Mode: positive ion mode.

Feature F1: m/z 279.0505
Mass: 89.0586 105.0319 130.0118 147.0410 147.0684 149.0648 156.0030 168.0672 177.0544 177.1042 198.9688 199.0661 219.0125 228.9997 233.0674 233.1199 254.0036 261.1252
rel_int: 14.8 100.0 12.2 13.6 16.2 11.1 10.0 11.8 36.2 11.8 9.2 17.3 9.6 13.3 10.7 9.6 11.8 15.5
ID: Best ion formula, uncertain: C13H11O7+. This ion alone may not settle the call. Retention time: 1.4 min.

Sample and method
Sample origin: Citrus sinensis
Instrument: maXis 4G
Study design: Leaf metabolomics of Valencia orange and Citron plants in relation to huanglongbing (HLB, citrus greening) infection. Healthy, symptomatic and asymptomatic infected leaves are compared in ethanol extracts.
Material: leaf
Strain: Valencia orange
Extract: ethanol
Title: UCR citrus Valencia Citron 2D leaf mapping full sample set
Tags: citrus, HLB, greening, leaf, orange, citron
